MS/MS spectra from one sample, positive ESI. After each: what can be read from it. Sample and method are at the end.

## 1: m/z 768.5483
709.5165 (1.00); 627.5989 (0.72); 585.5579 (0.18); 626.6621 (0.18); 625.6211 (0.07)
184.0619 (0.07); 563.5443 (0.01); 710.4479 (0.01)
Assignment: Ion formula probably C43H77NO8P+. What was isolated is the M+2 isotope of that ion. Elutes at 19.5 min.

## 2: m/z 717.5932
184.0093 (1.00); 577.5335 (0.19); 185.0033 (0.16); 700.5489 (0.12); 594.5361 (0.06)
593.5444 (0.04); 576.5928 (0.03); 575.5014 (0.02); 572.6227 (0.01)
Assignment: Ion formula probably C40H82N2O6P+. This scan alone may not settle the call. Some main peaks are unassigned, so the spectrum may be mixed. Elutes at 19.5 min.

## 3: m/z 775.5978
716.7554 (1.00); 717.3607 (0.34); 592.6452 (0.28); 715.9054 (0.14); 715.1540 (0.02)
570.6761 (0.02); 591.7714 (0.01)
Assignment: Ion formula probably C42H84N2O8P+. Some main peaks are unassigned, so the spectrum may be mixed. Elutes at 19.6 min.

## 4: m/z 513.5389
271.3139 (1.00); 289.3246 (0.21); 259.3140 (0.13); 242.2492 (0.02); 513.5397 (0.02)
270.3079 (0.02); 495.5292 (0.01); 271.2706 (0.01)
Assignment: Reads as inorganic or metal-containing ion. This scan alone may not settle the call. Elutes at 19.8 min.

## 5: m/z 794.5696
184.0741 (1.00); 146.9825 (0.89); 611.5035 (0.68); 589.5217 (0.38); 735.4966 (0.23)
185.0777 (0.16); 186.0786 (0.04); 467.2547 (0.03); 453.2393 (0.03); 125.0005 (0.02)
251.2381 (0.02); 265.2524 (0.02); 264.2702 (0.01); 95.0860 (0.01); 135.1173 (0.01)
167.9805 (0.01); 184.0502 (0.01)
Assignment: Ion formula probably C43H82NNaO8P+. Likely class: Glycerophospholipids. Elutes at 19.9 min.
Fragment ions: 735.4966 = C40H73NaO8P+ loss of C3H9N | 589.5217 = C38H69O4+ | 146.9825 = C2H5NaO4P+

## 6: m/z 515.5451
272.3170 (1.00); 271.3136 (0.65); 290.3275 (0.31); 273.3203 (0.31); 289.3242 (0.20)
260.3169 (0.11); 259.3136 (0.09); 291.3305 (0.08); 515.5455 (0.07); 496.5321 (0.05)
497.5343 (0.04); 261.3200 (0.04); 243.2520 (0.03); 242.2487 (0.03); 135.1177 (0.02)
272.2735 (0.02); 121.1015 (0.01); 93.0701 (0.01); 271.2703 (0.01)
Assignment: Reads as inorganic or metal-containing ion. This scan alone may not settle the call. Elutes at 19.9 min.

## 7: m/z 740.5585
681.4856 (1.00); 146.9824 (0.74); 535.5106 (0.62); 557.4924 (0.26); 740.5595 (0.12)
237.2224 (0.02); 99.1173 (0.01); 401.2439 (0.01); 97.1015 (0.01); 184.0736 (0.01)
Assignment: A weak lead: PC O-32:1, C40H80NO7P, [M+Na]+. Elutes at 20.0 min.
Fragment ions: 740.5595 = C40H80NNaO7P+ precursor | 681.4856 = C37H71NaO7P+ loss of C3H9N | 557.4924 = C35H66NaO3+ loss of C5H14NO4P | 535.5106 = C35H67O3+ | 146.9824 = C2H5NaO4P+

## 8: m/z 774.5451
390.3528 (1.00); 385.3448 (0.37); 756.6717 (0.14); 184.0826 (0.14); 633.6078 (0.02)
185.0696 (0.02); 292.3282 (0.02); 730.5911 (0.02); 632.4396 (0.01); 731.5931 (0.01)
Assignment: The ion is C45H77NO7P+. This scan alone may not settle the call. Elutes at 20.1 min.

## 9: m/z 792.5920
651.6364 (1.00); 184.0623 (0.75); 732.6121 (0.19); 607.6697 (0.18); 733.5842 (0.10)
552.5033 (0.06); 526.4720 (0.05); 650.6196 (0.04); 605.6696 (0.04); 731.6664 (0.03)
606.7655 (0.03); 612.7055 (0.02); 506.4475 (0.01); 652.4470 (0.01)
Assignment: Ion formula probably C46H83NO7P+. This scan alone may not settle the call. Elutes at 20.1 min.

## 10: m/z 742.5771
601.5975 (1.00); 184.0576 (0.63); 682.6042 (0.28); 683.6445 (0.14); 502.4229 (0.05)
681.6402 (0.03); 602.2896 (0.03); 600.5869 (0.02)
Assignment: Ion formula probably C42H81NO7P+. This scan alone may not settle the call. Elutes at 20.1 min.

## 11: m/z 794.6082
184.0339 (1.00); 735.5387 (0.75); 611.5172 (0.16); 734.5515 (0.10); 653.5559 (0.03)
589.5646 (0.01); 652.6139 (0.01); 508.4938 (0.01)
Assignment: Ion formula probably C46H85NO7P+. This scan alone may not settle the call. Some main peaks are unassigned, so the spectrum may be mixed. Elutes at 20.2 min.

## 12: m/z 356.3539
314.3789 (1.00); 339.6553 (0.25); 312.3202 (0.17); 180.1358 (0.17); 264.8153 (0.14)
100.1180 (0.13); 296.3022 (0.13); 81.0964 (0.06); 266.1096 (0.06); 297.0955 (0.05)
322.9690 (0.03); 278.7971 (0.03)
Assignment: Ion formula probably C22H46NO2+. Some main peaks are unassigned, so the spectrum may be mixed. Elutes at 20.2 min.

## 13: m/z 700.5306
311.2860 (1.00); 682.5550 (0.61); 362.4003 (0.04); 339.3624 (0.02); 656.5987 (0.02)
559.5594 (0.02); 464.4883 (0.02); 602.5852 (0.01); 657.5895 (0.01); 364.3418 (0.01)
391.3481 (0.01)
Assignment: Ion formula probably C39H75NO7P+. Elutes at 20.3 min.

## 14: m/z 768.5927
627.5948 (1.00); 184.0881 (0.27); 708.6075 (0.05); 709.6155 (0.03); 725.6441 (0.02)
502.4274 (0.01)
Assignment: Ion formula probably C44H83NO7P+. Elutes at 20.3 min.

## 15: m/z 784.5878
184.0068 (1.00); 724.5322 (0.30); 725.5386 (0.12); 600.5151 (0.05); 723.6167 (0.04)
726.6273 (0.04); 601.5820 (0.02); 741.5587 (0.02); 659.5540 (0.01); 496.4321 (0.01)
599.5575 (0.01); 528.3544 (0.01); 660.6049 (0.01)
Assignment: Ion formula probably C44H83NO8P+. This scan alone may not settle the call. Elutes at 20.3 min.

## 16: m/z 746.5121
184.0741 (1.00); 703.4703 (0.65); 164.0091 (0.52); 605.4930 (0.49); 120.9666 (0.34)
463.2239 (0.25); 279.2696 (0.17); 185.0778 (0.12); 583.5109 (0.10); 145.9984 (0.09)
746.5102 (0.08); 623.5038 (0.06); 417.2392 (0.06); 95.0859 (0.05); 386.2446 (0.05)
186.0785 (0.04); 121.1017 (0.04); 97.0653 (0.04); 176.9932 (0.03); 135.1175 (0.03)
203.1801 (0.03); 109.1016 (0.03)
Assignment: Ion formula probably C41H74NNaO7P+. Likely class: Glycerophospholipids. Elutes at 20.3 min.
Fragment ions: 746.5102 = C41H74NNaO7P+ precursor | 703.4703 = C39H69NaO7P+ loss of C2H5N | 583.5109 = C39H67O3+ loss of C2H7NNaO4P | 463.2239 = C23H37NaO6P+ | 417.2392 = C19H39NaO6P+ | 386.2446 = C18H38NNaO4P+ | 279.2696 = C19H35O+ | 164.0091 = C2H8NNaO4P+ | 145.9984 = C2H6NNaO3P+ | 121.1017 = C9H13+ | 95.0859 = C7H11+

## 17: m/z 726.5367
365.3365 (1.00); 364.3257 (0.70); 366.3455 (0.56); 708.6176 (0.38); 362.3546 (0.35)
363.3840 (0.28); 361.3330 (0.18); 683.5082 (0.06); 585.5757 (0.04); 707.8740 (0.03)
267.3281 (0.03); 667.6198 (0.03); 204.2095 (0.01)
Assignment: Ion formula probably C41H75NO7P+. What was isolated is the M+2 isotope of that ion. Elutes at 20.3 min.

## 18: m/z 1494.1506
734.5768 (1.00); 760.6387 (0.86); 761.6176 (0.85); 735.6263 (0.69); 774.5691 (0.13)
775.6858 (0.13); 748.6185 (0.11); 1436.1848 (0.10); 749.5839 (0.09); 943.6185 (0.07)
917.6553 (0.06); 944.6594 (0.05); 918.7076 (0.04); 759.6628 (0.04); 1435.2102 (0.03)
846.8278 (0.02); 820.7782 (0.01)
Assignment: Ion formula probably C80H164N2NaO16P2+. Another ion of the same compound would help confirm this. Some main peaks are unassigned, so the spectrum may be mixed. Elutes at 20.5 min.

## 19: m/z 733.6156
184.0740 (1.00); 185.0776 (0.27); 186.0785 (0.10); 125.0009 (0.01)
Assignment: The ion is C41H84N2O6P+. Likely class: Sphingolipids. What was isolated is the M+2 isotope of that ion. Elutes at 20.5 min.

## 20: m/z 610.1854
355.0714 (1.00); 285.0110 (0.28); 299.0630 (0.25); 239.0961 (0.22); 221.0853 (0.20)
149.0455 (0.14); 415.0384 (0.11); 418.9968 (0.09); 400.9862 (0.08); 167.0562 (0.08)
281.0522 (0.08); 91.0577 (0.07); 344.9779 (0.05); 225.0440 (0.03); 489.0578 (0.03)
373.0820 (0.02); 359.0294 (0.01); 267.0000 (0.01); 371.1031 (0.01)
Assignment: Reads as siloxane background ion. Elutes at 20.6 min.

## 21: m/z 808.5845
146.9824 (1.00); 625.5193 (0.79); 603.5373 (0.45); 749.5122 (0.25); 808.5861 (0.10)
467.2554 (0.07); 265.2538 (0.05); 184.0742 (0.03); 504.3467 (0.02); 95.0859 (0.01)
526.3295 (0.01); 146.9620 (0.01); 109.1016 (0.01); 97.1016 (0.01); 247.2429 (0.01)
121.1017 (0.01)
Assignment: The ion is C44H84NNaO8P+. Likely class: Glycerophospholipids. Elutes at 20.7 min.
Fragment ions: 808.5861 = C44H84NNaO8P+ precursor | 749.5122 = C41H75NaO8P+ loss of C3H9N | 603.5373 = C39H71O4+ | 467.2554 = C23H41NaO6P+ | 265.2538 = C18H33O+ | 146.9824 = C2H5NaO4P+

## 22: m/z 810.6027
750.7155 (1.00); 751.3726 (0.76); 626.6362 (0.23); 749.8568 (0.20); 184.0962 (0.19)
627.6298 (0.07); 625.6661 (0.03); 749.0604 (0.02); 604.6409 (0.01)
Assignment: Ion formula probably C46H85NO8P+. This scan alone may not settle the call. Some main peaks are unassigned, so the spectrum may be mixed. Elutes at 20.8 min.

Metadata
Species: Homo sapiens
Instrument: LTQ Orbitrap Velos
Strain: HEK293T
Time: 48 h
Material: cells
Data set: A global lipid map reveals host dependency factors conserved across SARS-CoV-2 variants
